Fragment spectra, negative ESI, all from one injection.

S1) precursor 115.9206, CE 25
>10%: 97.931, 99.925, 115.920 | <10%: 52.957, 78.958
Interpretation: Reads as inorganic or metal-containing ion. Estimated probability 0.65. Retention 1484 s.

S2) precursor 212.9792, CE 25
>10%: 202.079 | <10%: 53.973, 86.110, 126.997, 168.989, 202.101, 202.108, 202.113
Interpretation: The ion is C4F7O2-. Much of the strong signal is not assigned to this ion. Retention 1949 s.

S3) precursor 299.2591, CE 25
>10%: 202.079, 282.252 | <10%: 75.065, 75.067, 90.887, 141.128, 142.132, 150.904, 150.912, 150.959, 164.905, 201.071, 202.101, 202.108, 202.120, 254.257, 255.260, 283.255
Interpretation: The ion is C18H35O3-. Much of the strong signal is not assigned to this ion. Retention 1493 s.

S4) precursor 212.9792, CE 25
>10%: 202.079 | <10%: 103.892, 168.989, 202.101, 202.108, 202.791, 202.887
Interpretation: The ion is C4F7O2-. Much of the strong signal is not assigned to this ion. Retention 2107 s.

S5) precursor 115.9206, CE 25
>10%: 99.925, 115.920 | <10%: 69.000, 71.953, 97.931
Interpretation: Reads as inorganic or metal-containing ion. Estimated probability 0.65. Retention 1532 s.

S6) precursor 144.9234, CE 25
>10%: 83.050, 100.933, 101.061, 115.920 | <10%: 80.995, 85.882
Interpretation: Reads as inorganic or metal-containing ion. Estimated probability 0.80. Retention 1444 s.

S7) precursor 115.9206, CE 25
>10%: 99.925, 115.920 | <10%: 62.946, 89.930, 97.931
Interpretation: Reads as inorganic or metal-containing ion. Estimated probability 0.65. Retention 1663 s.

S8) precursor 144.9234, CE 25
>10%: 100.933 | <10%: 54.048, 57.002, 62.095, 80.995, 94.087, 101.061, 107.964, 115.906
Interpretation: Reads as inorganic or metal-containing ion. This scan alone may not settle the call. Estimated probability 0.78. Retention 1522 s.

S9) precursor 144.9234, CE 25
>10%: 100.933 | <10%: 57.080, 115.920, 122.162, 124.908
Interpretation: Reads as inorganic or metal-containing ion. Estimated probability 0.65. Retention 1705 s.

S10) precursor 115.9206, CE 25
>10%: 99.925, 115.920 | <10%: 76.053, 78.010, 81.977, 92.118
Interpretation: Reads as inorganic or metal-containing ion. Estimated probability 0.65. Retention 1712 s.

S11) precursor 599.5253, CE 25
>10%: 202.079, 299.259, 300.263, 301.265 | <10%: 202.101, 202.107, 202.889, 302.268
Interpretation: The ion is C36H71O6-. Much of the strong signal is not assigned to this ion. Retention 1493 s.

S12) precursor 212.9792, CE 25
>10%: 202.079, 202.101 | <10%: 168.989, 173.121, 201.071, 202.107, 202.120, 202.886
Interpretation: The ion is C4F7O2-. Much of the strong signal is not assigned to this ion. Retention 1771 s.

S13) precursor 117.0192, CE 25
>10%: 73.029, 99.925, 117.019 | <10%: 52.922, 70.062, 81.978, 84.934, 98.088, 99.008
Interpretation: Ion C4H5O4-, likely [M-H]- of C4H6O4; structure open. The spectrum may be mixed. Retention 2115 s.

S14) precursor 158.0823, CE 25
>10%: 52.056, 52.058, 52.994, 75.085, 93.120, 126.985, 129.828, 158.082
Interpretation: Ion formula probably C7H12NO3-. This scan alone may not settle the call. Much of the strong signal is not assigned to this ion. Retention 2111 s.

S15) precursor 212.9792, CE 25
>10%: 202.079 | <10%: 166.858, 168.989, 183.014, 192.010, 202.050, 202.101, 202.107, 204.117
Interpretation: The ion is C4F7O2-. Much of the strong signal is not assigned to this ion. Retention 2005 s.

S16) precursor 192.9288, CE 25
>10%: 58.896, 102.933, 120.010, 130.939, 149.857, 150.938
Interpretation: Reads as inorganic or metal-containing ion. Estimated probability 0.65. Retention 2109 s.

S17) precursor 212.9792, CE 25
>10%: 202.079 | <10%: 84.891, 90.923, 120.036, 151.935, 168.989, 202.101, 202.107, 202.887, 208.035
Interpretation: The ion is C4F7O2-. Much of the strong signal is not assigned to this ion. Retention 1777 s.

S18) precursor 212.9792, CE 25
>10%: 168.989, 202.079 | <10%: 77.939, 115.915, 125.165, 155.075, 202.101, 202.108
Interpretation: The ion is C4F7O2-. Much of the strong signal is not assigned to this ion. Retention 1623 s.

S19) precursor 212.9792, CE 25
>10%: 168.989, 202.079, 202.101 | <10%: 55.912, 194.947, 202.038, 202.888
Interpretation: The ion is C4F7O2-. Much of the strong signal is not assigned to this ion. Retention 1502 s.

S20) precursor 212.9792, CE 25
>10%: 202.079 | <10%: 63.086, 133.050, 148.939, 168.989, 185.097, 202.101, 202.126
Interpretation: The ion is C4F7O2-. Much of the strong signal is not assigned to this ion. Retention 2098 s.

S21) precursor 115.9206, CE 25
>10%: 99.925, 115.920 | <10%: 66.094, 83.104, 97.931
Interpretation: Reads as inorganic or metal-containing ion. Estimated probability 0.65. Retention 1696 s.

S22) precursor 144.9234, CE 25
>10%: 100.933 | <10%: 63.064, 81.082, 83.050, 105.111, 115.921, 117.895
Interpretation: Reads as inorganic or metal-containing ion. Estimated probability 0.80. Retention 1581 s.

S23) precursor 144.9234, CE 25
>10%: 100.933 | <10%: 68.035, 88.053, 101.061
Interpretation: Reads as inorganic or metal-containing ion. Estimated probability 0.65. Retention 1643 s.

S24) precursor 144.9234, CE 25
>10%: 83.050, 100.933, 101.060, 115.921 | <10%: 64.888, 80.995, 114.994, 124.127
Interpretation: Reads as inorganic or metal-containing ion. Estimated probability 0.80. Retention 1513 s.

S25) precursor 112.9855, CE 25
>10%: 68.995 [CF3- (CO2 lost)], 112.985 [C2F3O2- (precursor)] | <10%: 52.917, 73.039
Interpretation: [M-H]- of C2HF3O2; best candidate, uncertain: Trifluoroacetic acid, O=C(O)C(F)(F)F. Estimated probability 0.51. Retention 2117 s.
Structure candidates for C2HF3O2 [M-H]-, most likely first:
  Trifluoroacetic acid, O=C(O)C(F)(F)F: 51%
  2,2-difluoro-2-hydroxyacetyl fluoride, O=C(F)C(O)(F)F: 9%
  difluoromethyl carbonofluoridate, O=C(F)OC(F)F: 4%
  something else: 36%

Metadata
Species: Homo sapiens
Mass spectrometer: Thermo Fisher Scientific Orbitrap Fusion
This injection: material: infant stool; extract: methanol; clinical group: maternal vitamin D deficient (25-D <20 ng/mL); sample source: Infant Stool MS Ionization; chromatography: Reversed phase; Phenomenex Luna C18 (100 mm x 1 mm, 3-micron, 100 angstrom Pore); vitamin d status: Low
Title: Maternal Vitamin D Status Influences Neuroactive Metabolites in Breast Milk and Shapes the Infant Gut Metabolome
